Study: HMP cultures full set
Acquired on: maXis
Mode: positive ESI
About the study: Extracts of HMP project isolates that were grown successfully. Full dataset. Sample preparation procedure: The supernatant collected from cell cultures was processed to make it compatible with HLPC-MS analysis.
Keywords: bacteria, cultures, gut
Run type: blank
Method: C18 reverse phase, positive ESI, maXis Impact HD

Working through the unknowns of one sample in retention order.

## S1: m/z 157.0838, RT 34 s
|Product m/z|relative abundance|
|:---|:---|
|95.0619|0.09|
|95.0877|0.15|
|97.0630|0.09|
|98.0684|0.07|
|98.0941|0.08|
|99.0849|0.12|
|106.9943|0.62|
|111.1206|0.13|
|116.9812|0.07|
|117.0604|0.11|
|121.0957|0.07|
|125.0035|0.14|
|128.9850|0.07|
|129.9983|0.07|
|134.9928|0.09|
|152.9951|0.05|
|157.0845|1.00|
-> Tentative composition C6H14NaO3+. The call may need more than this one scan. Some main peaks are unassigned, so the spectrum may be mixed.

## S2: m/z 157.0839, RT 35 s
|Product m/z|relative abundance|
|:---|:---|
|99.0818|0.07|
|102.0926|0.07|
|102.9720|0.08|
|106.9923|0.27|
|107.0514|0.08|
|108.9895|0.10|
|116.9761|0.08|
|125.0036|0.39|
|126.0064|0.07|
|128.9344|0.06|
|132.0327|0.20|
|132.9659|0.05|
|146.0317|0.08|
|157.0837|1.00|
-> Tentative composition C6H14NaO3+. The call may need more than this one scan.

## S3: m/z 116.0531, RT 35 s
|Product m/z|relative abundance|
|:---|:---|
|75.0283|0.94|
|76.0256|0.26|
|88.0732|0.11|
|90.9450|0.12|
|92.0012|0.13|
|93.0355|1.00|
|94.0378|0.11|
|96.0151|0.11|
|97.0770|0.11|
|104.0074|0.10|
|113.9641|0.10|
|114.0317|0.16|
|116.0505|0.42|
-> Ion formula C5H10NS+; adduct and structure open. A better scan would help confirm this. Some main peaks are unassigned, so the spectrum may be mixed.

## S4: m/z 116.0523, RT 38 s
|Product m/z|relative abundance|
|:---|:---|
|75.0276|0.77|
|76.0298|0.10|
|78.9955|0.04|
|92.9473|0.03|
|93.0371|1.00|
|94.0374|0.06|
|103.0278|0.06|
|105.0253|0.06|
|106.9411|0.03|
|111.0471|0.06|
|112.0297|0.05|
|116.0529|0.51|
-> Tentative composition C5H10NS+. A better scan would help confirm this.

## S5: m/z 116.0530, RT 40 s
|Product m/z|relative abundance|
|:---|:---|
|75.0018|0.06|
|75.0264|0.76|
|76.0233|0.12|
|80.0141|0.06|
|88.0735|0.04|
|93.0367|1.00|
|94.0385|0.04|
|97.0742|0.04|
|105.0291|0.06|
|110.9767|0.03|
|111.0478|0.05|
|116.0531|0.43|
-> Ion formula C5H10NS+; adduct and structure open. A better scan would help confirm this.

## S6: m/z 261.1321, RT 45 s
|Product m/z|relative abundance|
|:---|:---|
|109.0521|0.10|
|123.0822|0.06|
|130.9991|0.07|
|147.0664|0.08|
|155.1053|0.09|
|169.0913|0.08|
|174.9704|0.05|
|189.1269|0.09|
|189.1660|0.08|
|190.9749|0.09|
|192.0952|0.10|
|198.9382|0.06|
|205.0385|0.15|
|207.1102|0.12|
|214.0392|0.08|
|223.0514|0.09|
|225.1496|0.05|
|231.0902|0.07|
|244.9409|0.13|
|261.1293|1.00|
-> Tentative composition C11H18N4NaO2+. Another ion of the same compound would help confirm this.

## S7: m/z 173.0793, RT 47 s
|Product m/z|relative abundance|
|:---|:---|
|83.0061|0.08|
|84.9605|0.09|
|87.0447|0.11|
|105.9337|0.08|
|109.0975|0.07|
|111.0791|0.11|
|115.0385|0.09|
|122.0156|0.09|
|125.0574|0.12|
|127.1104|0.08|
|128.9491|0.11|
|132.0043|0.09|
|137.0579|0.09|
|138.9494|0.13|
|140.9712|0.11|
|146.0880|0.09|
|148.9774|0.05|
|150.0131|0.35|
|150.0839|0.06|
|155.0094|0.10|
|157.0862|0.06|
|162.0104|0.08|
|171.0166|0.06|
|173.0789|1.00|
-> Tentative composition C6H14NaO4+. The call may need more than this one scan.

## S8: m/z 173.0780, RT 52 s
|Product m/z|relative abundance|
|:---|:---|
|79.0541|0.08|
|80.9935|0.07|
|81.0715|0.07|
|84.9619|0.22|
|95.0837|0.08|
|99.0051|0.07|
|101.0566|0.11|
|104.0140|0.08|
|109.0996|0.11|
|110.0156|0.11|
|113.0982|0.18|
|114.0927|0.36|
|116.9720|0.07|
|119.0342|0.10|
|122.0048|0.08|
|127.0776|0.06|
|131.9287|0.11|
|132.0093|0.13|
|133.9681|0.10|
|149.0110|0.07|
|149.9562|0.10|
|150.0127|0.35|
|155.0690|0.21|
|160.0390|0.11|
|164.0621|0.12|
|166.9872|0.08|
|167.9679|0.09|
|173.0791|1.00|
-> Tentative composition C6H14NaO4+. The call may need more than this one scan. Some main peaks are unassigned, so the spectrum may be mixed.
